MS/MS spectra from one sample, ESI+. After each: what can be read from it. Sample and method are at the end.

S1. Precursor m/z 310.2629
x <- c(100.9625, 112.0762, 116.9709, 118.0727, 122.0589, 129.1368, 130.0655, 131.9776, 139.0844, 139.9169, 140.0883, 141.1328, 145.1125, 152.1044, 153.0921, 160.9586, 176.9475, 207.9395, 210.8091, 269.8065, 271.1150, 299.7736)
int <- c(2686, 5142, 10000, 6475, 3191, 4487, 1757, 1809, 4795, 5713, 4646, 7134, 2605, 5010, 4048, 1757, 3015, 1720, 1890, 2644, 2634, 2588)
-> No confident formula. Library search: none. RT = 1.3 min

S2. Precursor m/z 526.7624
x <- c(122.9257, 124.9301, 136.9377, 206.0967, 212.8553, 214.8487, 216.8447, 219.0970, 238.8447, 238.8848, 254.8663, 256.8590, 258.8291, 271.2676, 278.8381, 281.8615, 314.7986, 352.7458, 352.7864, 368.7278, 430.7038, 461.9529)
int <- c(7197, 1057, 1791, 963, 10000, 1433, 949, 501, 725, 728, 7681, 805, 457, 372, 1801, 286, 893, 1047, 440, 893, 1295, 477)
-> Likely inorganic or metal-containing ion. (p = 0.65). RT = 1.5 min

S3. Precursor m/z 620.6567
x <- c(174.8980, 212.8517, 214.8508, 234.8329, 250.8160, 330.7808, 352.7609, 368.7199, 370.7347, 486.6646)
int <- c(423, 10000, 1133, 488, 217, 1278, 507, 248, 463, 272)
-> Likely inorganic or metal-containing ion. (p = 0.80). RT = 1.7 min

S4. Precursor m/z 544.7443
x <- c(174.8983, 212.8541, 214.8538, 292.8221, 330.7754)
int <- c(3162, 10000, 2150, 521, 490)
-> Likely inorganic or metal-containing ion. (p = 0.80). RT = 2.0 min

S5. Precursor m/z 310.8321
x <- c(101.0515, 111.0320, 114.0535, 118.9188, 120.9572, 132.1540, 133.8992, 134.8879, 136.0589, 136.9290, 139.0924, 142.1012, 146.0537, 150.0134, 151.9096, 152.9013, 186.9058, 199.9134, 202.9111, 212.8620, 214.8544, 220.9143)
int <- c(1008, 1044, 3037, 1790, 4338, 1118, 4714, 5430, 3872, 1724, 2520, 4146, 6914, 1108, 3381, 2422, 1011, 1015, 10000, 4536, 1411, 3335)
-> Likely inorganic or metal-containing ion. (p = 0.65). RT = 2.2 min

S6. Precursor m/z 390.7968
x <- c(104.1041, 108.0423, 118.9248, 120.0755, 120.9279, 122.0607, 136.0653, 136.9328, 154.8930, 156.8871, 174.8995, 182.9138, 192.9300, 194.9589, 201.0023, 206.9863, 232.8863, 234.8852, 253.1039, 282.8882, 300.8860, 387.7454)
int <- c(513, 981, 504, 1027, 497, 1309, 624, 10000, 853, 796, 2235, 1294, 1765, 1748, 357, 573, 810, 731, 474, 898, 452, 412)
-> Likely inorganic or metal-containing ion. (p = 0.65). RT = 2.2 min

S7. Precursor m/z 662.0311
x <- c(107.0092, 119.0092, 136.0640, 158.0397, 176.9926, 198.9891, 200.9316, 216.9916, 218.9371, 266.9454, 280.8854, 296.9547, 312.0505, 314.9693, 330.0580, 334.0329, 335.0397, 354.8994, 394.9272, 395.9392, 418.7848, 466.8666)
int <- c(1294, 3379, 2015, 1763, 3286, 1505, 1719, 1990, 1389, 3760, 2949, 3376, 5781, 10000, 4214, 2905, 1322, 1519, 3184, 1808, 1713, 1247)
annotation <- c(NA, "C2H3N2O4+", NA, NA, "C3H7NaO5P+", "C4H5N2NaO4P+", NA, NA, NA, NA, NA, NA, NA, NA, NA, NA, NA, "C4H2N2NaO12P2+", NA, NA, NA, NA)
-> Best ion formula, uncertain: C15H24N5NaO17P3+. Likely class: Purine nucleotides. (p = 0.59). RT = 2.6 min.
Chance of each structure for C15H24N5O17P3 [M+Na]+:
- ADP-ribose 1''-phosphate, Nc1ncnc2c1ncn2C1OC(COP(=O)(O)OP(=O)(O)OCC2OC(OP(=O)(O)O)C(O)C2O)C(O)C1O (6%)
- ADP-ribose 2'-phosphate, Nc1ncnc2c1ncn2C1OC(COP(=O)(O)OP(=O)(O)OC2OC(CO)C(O)C2O)C(O)C1OP(=O)(O)O (4%)
- not listed (90%)

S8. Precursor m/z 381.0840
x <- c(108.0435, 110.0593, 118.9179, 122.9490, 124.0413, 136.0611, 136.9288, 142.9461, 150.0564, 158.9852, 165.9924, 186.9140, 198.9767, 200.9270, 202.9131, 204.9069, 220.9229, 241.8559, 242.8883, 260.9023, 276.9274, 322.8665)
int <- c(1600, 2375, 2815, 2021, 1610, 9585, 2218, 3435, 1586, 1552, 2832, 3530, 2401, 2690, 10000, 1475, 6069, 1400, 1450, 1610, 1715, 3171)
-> Likely inorganic or metal-containing ion. (p = 0.65). RT = 2.7 min

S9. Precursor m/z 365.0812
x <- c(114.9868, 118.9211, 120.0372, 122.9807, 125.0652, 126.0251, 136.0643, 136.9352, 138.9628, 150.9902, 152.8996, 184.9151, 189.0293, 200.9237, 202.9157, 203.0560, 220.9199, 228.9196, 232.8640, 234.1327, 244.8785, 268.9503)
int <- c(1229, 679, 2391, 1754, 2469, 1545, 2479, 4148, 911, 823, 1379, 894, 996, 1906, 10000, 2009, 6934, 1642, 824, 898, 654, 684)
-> Likely inorganic or metal-containing ion. (p = 0.65). RT = 2.8 min

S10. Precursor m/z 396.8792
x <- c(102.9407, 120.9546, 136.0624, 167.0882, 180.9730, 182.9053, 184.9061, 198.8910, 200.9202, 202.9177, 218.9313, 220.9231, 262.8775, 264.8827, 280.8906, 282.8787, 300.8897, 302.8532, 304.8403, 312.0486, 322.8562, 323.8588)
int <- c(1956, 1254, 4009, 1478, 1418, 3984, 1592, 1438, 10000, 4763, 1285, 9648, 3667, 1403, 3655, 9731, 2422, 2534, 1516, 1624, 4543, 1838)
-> Likely inorganic or metal-containing ion. (p = 0.65). RT = 2.8 min

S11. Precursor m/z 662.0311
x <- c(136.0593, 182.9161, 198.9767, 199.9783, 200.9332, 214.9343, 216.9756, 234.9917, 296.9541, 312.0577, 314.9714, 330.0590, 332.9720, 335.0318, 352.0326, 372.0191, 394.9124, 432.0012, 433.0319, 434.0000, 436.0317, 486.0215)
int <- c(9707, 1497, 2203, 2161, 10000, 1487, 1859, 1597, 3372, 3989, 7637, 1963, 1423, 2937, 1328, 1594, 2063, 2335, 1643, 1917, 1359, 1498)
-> Best ion formula, uncertain: C15H24N5NaO17P3+. Likely class: Purine nucleotides. (p = 0.68). RT = 3.0 min.
Chance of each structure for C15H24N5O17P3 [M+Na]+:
- ADP-ribose 2'-phosphate, Nc1ncnc2c1ncn2C1OC(COP(=O)(O)OP(=O)(O)OC2OC(CO)C(O)C2O)C(O)C1OP(=O)(O)O (14%)
- ADP-ribose 1''-phosphate, Nc1ncnc2c1ncn2C1OC(COP(=O)(O)OP(=O)(O)OCC2OC(OP(=O)(O)O)C(O)C2O)C(O)C1O (9%)
- Nc1ncnc2c1ncn2C1OC(COP(=O)(O)OP(=O)(O)OCC2OC(O)C(O)C2O)C(O)C1OP(=O)(O)O (7%)
- not listed (70%)

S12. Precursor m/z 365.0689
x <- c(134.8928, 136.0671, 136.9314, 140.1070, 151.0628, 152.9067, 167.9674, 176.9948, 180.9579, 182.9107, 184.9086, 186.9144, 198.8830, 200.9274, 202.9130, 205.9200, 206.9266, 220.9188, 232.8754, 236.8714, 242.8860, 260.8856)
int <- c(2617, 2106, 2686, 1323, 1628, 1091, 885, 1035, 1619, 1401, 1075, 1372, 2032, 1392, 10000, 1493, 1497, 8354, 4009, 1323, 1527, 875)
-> Likely inorganic or metal-containing ion. (p = 0.65). RT = 3.1 min

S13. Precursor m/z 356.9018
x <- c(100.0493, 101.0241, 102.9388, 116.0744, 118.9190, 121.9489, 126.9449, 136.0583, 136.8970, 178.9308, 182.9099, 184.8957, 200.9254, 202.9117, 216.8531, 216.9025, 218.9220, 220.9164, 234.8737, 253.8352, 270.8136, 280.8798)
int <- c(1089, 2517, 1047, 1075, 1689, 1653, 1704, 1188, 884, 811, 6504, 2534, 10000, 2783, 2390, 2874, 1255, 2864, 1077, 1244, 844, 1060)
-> Likely inorganic or metal-containing ion. (p = 0.65). RT = 3.1 min

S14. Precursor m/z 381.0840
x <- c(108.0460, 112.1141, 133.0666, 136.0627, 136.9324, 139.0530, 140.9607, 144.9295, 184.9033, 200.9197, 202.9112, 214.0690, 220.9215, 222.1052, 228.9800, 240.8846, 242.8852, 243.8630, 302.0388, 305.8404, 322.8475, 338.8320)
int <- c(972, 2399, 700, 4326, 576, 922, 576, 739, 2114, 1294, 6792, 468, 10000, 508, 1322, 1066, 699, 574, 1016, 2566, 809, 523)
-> Likely inorganic or metal-containing ion. (p = 0.65). RT = 3.2 min

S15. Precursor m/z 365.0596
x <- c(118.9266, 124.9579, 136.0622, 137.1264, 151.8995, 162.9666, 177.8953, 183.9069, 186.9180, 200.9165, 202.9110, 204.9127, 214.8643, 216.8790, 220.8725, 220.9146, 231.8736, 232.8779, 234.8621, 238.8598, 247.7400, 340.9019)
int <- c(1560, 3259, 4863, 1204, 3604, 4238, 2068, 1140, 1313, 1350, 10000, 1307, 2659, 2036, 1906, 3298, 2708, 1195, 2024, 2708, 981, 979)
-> Likely inorganic or metal-containing ion. (p = 0.65). RT = 3.3 min

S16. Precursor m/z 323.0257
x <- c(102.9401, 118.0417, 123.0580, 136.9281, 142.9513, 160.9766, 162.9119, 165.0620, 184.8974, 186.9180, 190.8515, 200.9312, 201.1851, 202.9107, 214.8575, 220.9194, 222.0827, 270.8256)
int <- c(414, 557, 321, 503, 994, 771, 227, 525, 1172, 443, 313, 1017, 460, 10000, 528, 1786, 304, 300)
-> Likely inorganic or metal-containing ion. (p = 0.65). RT = 4.4 min

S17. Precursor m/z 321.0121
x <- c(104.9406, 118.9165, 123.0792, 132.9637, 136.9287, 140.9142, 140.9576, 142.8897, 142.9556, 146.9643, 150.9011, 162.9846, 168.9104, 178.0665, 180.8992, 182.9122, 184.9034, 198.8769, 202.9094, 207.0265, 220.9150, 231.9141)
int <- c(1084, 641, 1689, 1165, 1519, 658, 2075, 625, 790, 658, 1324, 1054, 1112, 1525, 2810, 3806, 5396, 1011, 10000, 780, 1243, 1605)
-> Likely inorganic or metal-containing ion. (p = 0.65). RT = 4.5 min

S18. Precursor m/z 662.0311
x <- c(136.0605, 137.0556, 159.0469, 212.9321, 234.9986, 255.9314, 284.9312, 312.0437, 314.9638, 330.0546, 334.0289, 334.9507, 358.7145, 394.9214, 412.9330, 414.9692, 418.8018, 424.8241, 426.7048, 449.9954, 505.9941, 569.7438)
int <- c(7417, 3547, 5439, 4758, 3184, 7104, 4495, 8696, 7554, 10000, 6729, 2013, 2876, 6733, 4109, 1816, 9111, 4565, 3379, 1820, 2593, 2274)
annotation <- c(NA, "C3H9N2O4+", NA, "C2NO9P+•", NA, NA, "C4H3N2O9P2+", NA, NA, NA, NA, NA, NA, NA, NA, NA, NA, NA, NA, NA, NA, NA)
-> Best ion formula, uncertain: C15H24N5NaO17P3+. (p = 0.50). RT = 4.6 min

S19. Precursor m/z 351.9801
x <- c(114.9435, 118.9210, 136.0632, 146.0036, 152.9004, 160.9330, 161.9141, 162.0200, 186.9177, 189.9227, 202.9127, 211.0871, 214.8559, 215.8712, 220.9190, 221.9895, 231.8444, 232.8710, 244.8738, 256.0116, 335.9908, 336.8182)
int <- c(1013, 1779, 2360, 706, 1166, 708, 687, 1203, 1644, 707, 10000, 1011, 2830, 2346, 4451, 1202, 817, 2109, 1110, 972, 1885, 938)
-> Likely inorganic or metal-containing ion. (p = 0.65). RT = 4.7 min

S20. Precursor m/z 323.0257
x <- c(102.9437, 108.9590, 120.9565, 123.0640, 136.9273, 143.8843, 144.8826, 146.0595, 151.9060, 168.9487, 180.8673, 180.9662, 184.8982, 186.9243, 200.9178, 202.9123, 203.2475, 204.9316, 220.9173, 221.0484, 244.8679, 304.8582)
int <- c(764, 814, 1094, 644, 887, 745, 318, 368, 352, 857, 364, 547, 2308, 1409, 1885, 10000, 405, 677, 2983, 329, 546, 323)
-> Likely inorganic or metal-containing ion. (p = 0.65). RT = 5.3 min

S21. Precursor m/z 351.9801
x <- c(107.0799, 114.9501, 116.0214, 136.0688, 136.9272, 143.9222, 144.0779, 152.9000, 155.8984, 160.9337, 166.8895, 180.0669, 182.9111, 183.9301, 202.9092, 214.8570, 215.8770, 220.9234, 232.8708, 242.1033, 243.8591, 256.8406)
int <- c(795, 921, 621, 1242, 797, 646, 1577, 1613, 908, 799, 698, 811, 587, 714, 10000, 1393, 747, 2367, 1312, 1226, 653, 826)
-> Likely inorganic or metal-containing ion. (p = 0.65). RT = 5.3 min

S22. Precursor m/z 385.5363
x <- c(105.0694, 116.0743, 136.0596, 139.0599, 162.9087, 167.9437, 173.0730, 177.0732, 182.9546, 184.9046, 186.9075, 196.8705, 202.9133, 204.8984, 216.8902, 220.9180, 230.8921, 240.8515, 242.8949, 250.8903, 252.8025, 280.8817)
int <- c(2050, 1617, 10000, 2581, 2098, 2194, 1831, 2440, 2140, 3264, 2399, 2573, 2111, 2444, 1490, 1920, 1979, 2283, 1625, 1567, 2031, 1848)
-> Likely inorganic or metal-containing ion. (p = 0.65). RT = 5.4 min

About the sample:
Listed for the study as a whole: Human, Rat, Mouse, Monkey
Acquired on: 6530 QTOF/MS
Sample: material: liver microsomes; time: 4 h
Study: sildenafil citrate in vitro metabolism data at human, rat, mouse, monkey, dog microsome
MassIVE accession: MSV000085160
